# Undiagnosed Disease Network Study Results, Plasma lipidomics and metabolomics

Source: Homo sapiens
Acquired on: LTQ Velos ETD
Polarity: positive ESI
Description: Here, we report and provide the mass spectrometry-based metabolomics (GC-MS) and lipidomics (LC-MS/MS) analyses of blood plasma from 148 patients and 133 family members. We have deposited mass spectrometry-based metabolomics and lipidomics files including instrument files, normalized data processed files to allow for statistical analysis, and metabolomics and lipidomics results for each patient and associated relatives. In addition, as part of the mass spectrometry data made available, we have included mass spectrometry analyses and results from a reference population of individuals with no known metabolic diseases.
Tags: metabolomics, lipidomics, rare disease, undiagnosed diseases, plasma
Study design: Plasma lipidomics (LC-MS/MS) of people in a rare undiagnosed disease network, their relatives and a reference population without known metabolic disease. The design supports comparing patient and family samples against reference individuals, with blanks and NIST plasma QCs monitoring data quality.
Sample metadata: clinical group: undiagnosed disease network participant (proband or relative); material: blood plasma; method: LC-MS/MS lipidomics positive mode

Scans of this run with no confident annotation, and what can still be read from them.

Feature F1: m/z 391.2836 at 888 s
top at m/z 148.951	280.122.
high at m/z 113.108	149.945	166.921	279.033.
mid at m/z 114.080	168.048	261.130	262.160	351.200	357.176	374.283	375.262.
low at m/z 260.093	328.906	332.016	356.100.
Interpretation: Tentative composition C24H39O4+. A better scan would help confirm this. Much of the strong signal is not assigned to this ion.

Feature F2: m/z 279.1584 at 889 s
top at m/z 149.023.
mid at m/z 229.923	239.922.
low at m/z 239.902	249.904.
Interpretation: Likely formula C16H22O4 ([M+H]+, ion C16H23O4+). Class: Benzene and substituted derivatives. A better scan would help confirm this.
Peak assignments: 149.023 C8H5O3+ loss of C8H18O
Possible structures for C16H22O4 [M+H]+ (probability): 0.29 Dibutyl phthalate, CCCCOC(=O)c1ccccc1C(=O)OCCCC | 0.05 Octyl hydrogen phthalate, CCCCCCCCOC(=O)c1ccccc1C(=O)O | 0.04 Diisobutyl phthalate, CC(C)COC(=O)c1ccccc1C(=O)OCC(C)C | 0.62 other

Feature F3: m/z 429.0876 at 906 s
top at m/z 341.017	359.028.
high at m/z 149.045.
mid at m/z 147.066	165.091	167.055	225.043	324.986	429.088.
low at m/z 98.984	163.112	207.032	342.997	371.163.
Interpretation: Likely siloxane background ion.

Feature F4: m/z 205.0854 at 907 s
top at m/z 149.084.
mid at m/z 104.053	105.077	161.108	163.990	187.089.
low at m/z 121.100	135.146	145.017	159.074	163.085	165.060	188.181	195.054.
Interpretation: Composition C12H13O3+; not identified further. A better scan would help confirm this. Much of the strong signal is not assigned to this ion.

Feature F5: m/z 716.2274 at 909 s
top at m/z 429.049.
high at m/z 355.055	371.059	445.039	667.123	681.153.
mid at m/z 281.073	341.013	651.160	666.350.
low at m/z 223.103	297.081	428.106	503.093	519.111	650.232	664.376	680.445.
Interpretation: Likely siloxane background ion. A better scan would help confirm this.

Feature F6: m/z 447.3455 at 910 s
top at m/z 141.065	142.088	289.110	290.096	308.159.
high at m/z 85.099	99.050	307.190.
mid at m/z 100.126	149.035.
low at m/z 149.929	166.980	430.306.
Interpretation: Tentative composition C28H47O4+. A better scan would help confirm this. Much of the strong signal is not assigned to this ion.

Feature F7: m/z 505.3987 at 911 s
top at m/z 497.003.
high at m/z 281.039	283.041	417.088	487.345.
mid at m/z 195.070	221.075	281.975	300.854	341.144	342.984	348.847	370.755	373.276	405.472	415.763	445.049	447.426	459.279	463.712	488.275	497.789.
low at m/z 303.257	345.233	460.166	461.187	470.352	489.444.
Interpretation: Tentative composition C30H53N2O4+. A better scan would help confirm this. Much of the strong signal is not assigned to this ion.

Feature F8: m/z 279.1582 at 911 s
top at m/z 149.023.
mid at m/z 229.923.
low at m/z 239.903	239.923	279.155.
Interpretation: Likely formula C16H22O4 ([M+H]+, ion C16H23O4+). Class: Benzene and substituted derivatives.
Peak assignments: 149.023 C8H5O3+ loss of C8H18O
Possible structures for C16H22O4 [M+H]+ (probability): 0.30 Dibutyl phthalate, CCCCOC(=O)c1ccccc1C(=O)OCCCC | 0.08 Diisobutyl phthalate, CC(C)COC(=O)c1ccccc1C(=O)OCC(C)C | 0.05 MEHP, CCCCC(CC)COC(=O)c1ccccc1C(=O)O | 0.05 Octyl hydrogen phthalate, CCCCCCCCOC(=O)c1ccccc1C(=O)O | 0.52 other

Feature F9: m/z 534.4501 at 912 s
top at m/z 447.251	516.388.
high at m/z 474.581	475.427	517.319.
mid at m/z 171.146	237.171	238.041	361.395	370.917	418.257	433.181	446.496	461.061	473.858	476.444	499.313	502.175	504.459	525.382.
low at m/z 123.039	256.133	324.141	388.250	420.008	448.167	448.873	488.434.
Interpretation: Tentative composition C33H60NO4+. A better scan would help confirm this. Much of the strong signal is not assigned to this ion.

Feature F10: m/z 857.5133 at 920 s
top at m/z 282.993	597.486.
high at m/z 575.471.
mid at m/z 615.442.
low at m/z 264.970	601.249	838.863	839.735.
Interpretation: Composition C43H79NaO13P+; not identified further. A better scan would help confirm this.

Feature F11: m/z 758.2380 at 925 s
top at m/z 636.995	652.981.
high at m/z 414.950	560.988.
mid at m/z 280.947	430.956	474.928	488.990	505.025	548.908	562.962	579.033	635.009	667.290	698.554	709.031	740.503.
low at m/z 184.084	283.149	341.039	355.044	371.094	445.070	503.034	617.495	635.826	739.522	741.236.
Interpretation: Likely siloxane background ion. A better scan would help confirm this.

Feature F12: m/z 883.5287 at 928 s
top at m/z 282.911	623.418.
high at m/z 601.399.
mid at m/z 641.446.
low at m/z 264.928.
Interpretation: Tentative composition C47H80O13P+. A better scan would help confirm this.

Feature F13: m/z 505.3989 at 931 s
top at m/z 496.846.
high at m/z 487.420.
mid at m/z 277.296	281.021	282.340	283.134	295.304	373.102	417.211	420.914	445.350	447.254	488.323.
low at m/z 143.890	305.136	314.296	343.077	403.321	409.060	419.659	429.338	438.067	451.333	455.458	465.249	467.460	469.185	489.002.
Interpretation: Tentative composition C30H53N2O4+. A better scan would help confirm this. Much of the strong signal is not assigned to this ion.

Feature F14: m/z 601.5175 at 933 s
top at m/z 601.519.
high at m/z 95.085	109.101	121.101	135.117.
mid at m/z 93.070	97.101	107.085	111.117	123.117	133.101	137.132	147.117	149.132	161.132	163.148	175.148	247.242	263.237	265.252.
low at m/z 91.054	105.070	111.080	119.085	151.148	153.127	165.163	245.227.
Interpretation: Likely formula C39H70O5 ([M+H-H2O]+, ion C39H69O4+).
Peak assignments: 601.519 C39H69O4+ (precursor) | 265.252 C18H33O+ | 263.237 C18H31O+ | 247.242 C18H31+ | 245.227 C18H29+ | 175.148 C13H19+ | 165.163 C12H21+ | 163.148 C12H19+ | 161.132 C12H17+ | 153.127 C10H17O+ | 151.148 C11H19+ | 149.132 C11H17+ | 147.117 C11H15+ | 137.132 C10H17+ | 135.117 C10H15+ | 133.101 C10H13+ | 123.117 C9H15+ | 121.101 C9H13+ | 119.085 C9H11+ | 111.117 C8H15+ | 111.080 C7H11O+ | 109.101 C8H13+ | 107.085 C8H11+ | 105.070 C8H9+ | 97.101 C7H13+ | 95.085 C7H11+ | 93.070 C7H9+ | 91.054 C7H7+

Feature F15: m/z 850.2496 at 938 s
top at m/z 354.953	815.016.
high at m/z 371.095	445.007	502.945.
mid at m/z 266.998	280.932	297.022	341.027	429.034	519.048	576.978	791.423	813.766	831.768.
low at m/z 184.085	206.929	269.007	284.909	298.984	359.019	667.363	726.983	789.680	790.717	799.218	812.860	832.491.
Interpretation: Likely siloxane background ion. A better scan would help confirm this.

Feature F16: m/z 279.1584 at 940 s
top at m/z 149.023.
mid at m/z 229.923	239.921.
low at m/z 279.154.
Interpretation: Likely formula C16H22O4 ([M+H]+, ion C16H23O4+). Class: Benzene and substituted derivatives.
Peak assignments: 149.023 C8H5O3+ loss of C8H18O
Possible structures for C16H22O4 [M+H]+ (probability): 0.30 Dibutyl phthalate, CCCCOC(=O)c1ccccc1C(=O)OCCCC | 0.08 Diisobutyl phthalate, CC(C)COC(=O)c1ccccc1C(=O)OCC(C)C | 0.05 MEHP, CCCCC(CC)COC(=O)c1ccccc1C(=O)O | 0.05 Octyl hydrogen phthalate, CCCCCCCCOC(=O)c1ccccc1C(=O)O | 0.52 other

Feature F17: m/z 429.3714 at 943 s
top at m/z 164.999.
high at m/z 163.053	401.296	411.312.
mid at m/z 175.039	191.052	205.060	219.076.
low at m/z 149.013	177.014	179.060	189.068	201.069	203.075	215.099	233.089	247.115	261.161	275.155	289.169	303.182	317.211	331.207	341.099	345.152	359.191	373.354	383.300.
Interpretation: Composition C29H49O2+; not identified further. A better scan would help confirm this. Much of the strong signal is not assigned to this ion.

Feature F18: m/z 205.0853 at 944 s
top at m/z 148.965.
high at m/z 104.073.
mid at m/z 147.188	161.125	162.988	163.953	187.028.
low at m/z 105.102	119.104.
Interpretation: Tentative composition C12H13O3+. A better scan would help confirm this. Much of the strong signal is not assigned to this ion.

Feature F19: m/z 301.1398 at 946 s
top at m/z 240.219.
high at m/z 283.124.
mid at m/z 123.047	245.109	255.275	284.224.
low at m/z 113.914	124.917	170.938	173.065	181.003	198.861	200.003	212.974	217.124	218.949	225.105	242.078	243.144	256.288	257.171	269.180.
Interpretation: Tentative composition C16H22NaO4+. A better scan would help confirm this. Much of the strong signal is not assigned to this ion.
